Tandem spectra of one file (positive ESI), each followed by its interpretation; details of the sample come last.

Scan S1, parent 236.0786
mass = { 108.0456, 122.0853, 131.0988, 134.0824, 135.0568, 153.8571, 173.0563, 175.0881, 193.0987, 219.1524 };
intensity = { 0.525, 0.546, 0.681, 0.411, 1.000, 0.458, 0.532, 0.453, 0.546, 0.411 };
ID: Not annotated. The spectrum may be mixed. RT = 9.8 min CE 15.

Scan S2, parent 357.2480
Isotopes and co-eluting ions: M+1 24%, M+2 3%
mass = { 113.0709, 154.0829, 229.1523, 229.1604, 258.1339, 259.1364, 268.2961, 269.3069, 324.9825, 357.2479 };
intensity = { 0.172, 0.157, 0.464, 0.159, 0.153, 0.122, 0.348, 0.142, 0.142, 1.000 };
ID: By mass alone: 113.0709 C5H9N2O+. RT = 10.0 min CE 15.

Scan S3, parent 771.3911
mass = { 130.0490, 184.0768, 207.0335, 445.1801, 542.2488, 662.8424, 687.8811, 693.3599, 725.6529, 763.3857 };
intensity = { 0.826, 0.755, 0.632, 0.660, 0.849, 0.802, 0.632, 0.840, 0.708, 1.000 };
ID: Likely multiply charged ion. Another ion of the same compound would help confirm this. Confidence 0.90. The spectrum may be mixed. RT = 10.4 min CE 15.

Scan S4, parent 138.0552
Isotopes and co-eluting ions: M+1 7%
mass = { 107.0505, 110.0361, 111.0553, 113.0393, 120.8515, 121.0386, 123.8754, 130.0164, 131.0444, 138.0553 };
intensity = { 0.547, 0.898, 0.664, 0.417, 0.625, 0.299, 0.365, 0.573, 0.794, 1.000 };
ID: By mass alone: 107.0505 C7H7O+. RT = 10.9 min CE 15.

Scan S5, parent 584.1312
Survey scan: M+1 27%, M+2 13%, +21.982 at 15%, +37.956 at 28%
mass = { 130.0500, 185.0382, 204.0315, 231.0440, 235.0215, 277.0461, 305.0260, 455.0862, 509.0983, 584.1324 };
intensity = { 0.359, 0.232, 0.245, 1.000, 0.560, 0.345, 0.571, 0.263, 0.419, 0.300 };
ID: By mass alone: 130.0500 C5H8NO3+. RT = 11.9 min CE 15.

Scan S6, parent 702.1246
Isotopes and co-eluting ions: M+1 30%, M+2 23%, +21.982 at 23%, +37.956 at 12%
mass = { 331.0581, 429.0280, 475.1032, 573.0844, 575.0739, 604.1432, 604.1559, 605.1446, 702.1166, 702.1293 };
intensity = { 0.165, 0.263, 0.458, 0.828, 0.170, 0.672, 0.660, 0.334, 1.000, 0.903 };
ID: Precursor loses C5H7NO3 to 573.0844. RT = 12.0 min CE 15.

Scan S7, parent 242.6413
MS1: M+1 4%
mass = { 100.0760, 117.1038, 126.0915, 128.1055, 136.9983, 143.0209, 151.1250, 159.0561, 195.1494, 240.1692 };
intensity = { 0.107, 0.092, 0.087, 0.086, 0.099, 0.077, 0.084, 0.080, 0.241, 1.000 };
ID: Likely multiply charged ion. Another ion of the same compound would help confirm this. Confidence 0.90. RT = 12.1 min CE 15.

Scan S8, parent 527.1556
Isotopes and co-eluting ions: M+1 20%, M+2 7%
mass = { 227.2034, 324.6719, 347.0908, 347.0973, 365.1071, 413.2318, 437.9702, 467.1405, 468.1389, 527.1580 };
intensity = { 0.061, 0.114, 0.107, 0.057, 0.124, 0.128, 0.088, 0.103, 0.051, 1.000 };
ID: Ion formula C18H32NaO16+; adduct and structure open. A better scan would help confirm this. RT = 12.8 min CE 15.

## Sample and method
Acquired on: Waters SYNAPT G2-S
